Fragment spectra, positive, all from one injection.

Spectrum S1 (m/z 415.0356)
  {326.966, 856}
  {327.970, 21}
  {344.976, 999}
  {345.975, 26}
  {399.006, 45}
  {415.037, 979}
Reads as inorganic or metal-containing ion. Retention time: 18.5 min.

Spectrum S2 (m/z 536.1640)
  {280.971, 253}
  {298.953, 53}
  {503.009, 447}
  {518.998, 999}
Reads as siloxane background ion. A better scan would help confirm this. Retention time: 18.5 min.

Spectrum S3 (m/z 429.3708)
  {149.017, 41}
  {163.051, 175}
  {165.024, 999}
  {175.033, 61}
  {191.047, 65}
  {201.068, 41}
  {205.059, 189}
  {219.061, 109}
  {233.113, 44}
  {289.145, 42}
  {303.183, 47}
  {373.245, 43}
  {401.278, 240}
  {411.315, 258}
The ion is C29H49O2+. A better scan would help confirm this. Much of the strong signal is not assigned to this ion. Retention time: 18.8 min.

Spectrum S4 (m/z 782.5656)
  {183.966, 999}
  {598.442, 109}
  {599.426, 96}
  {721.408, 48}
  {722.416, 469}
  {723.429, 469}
Ion formula probably C44H81NO8P+. A better scan would help confirm this. Much of the strong signal is not assigned to this ion. Retention time: 18.9 min.

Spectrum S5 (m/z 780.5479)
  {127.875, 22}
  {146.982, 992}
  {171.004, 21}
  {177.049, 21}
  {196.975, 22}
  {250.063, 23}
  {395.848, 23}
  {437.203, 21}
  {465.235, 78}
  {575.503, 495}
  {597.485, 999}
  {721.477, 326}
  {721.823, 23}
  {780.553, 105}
Likely formula C42H80NO8P ([M+Na]+, ion C42H80NNaO8P+). Likely class: Glycerophospholipids. Retention time: 19.0 min.
Peak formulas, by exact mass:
  146.982 C2H5NaO4P+
  575.503 C37H67O4+
  721.477 C39H71NaO8P+ loss of C3H9N
  780.553 precursor

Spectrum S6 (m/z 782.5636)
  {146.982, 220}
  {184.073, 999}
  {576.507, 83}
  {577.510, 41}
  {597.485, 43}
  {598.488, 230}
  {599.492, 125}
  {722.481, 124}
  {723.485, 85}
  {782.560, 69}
Ion formula probably C44H81NO8P+. Likely class: Glycerophospholipids. Retention time: 19.0 min.
Peak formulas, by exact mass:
  184.073 C5H15NO4P+
  782.560 precursor

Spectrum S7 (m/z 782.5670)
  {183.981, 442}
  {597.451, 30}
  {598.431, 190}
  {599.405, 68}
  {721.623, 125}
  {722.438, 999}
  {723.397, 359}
Ion formula probably C44H81NO8P+. A better scan would help confirm this. Much of the strong signal is not assigned to this ion. Retention time: 19.2 min.

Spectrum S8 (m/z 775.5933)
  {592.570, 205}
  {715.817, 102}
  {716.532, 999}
Likely the lipid PC 34:2 (C42H80NO8P, [M+NH4]+). A better scan would help confirm this. Retention time: 19.3 min.

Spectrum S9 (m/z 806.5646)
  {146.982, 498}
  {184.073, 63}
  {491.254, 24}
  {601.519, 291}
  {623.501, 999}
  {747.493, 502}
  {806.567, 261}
Likely the lipid PC 36:3 (C44H82NO8P, [M+Na]+). Retention time: 19.4 min.
Peak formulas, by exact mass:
  146.982 C2H5NaO4P+
  601.519 C39H69O4+
  747.493 C41H73NaO8P+ loss of C3H9N
  806.567 precursor

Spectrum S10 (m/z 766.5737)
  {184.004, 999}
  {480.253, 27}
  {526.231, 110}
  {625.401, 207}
Ion formula probably C44H81NO7P+. A better scan would help confirm this. Retention time: 19.6 min.

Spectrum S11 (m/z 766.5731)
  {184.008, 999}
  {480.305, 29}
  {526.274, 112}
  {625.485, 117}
Ion formula probably C44H81NO7P+. A better scan would help confirm this. Retention time: 19.7 min.

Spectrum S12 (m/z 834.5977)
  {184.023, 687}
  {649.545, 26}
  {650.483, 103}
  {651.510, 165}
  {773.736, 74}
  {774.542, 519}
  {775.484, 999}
Ion formula probably C48H85NO8P+. A better scan would help confirm this. Retention time: 19.7 min.
Peak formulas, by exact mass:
  184.023 C7H6NO5+
  651.510 C39H72O5P+
  774.542 C45H77NO7P+ loss of C3H8O

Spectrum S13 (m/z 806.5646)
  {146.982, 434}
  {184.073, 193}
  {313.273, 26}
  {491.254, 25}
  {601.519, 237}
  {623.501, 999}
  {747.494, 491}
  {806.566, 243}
Likely the lipid PC 36:3 (C44H82NO8P, [M+Na]+). Retention time: 19.7 min.
Peak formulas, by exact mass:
  146.982 C2H5NaO4P+
  601.519 C39H69O4+
  747.494 C41H73NaO8P+ loss of C3H9N
  806.566 precursor

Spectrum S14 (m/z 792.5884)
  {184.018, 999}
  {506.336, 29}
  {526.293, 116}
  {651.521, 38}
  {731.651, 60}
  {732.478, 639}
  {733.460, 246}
Ion formula probably C46H83NO7P+. A better scan would help confirm this. Much of the strong signal is not assigned to this ion. Retention time: 19.8 min.

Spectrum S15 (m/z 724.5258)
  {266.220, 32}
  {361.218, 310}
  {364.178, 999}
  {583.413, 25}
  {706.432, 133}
Ion formula probably C41H75NO7P+. Likely class: Glycerophospholipids. A better scan would help confirm this. Retention time: 20.1 min.
Peak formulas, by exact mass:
  364.178 C20H29O4P+•

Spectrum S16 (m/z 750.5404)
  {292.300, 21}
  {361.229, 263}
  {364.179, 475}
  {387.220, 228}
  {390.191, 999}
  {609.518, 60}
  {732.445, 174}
Ion formula probably C43H77NO7P+. A better scan would help confirm this. Retention time: 20.2 min.

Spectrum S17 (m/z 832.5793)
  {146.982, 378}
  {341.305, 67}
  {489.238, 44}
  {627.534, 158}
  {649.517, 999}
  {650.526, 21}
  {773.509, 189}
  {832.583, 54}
Tentatively the lipid PC 38:4 (C46H84NO8P, [M+Na]+). Retention time: 20.6 min.
Peak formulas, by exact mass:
  146.982 C2H5NaO4P+
  341.305 C21H41O3+
  489.238 C25H39NaO6P+
  627.534 C41H71O4+
  773.509 C43H75NaO8P+ loss of C3H9N
  832.583 precursor

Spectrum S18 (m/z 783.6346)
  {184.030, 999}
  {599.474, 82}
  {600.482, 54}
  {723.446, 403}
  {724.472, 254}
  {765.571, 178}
The ion is C45H88N2O6P+. A better scan would help confirm this. Retention time: 20.7 min.

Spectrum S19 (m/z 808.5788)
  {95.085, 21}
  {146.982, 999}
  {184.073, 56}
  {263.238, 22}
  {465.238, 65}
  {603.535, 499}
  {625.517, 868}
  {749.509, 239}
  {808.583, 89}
Likely formula C44H84NO8P ([M+Na]+, ion C44H84NNaO8P+). Likely class: Glycerophospholipids. Retention time: 20.9 min.
Peak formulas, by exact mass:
  146.982 C2H5NaO4P+
  465.238 C23H39NaO6P+
  603.535 C39H71O4+
  749.509 C41H75NaO8P+ loss of C3H9N
  808.583 precursor

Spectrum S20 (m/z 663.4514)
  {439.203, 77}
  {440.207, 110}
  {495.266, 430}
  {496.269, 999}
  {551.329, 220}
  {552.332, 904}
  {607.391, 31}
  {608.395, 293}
[M+H]+ of C42H63O4P, probably Tris(2,4-di-tert-butylphenyl)phosphate, CC(C)(C)c1ccc(OP(=O)(Oc2ccc(C(C)(C)C)cc2C(C)(C)C)Oc2ccc(C(C)(C)C)cc2C(C)(C)C)c(C(C)(C)C)c1. Retention time: 21.0 min.

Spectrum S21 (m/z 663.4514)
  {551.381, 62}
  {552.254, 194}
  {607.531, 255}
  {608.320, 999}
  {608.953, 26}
The ion is C42H64O4P+. A better scan would help confirm this. Much of the strong signal is not assigned to this ion. Retention time: 21.0 min.

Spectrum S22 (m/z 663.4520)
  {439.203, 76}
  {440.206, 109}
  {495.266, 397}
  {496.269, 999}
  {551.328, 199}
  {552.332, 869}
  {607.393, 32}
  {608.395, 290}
[M+H]+ of C42H63O4P, probably Tris(2,4-di-tert-butylphenyl)phosphate, CC(C)(C)c1ccc(OP(=O)(Oc2ccc(C(C)(C)C)cc2C(C)(C)C)Oc2ccc(C(C)(C)C)cc2C(C)(C)C)c(C(C)(C)C)c1. Retention time: 21.2 min.

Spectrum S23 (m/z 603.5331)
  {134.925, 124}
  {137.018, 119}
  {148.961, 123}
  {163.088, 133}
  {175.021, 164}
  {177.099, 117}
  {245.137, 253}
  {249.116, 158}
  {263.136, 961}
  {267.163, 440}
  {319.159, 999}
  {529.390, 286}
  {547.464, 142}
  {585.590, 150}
The ion is C39H71O4+. A better scan would help confirm this. Much of the strong signal is not assigned to this ion. Retention time: 21.2 min.

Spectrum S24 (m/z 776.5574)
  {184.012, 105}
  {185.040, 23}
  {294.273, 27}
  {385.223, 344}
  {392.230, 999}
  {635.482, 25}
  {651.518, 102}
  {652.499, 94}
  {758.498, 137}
The ion is C45H79NO7P+. Likely class: Glycerophospholipids. A better scan would help confirm this. Retention time: 21.4 min.

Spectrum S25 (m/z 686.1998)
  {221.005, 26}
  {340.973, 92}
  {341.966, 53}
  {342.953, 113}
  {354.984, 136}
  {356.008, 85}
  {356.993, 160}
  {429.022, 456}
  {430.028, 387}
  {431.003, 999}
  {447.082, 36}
Reads as siloxane background ion. A better scan would help confirm this. Retention time: 21.5 min.

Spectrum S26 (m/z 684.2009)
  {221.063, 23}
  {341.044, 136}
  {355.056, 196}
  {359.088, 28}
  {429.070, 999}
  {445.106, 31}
Reads as siloxane background ion. A better scan would help confirm this. Retention time: 21.6 min.

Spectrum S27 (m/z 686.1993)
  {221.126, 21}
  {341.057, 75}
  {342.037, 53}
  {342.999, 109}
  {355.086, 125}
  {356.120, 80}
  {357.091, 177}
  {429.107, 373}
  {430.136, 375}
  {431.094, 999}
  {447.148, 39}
Reads as siloxane background ion. A better scan would help confirm this. Retention time: 21.6 min.

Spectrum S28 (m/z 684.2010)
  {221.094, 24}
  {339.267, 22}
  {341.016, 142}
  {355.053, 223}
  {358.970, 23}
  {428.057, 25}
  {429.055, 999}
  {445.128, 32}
Reads as siloxane background ion. A better scan would help confirm this. Retention time: 21.8 min.

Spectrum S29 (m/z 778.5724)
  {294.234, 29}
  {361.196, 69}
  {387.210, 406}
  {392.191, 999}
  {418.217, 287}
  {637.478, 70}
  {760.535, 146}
The ion is C45H81NO7P+. A better scan would help confirm this. Retention time: 21.9 min.
Peak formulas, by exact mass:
  361.196 C28H25+

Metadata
MS platform: LTQ Velos ETD
Method: LC-MS/MS lipidomics positive mode
Run type: pooled QC
Study: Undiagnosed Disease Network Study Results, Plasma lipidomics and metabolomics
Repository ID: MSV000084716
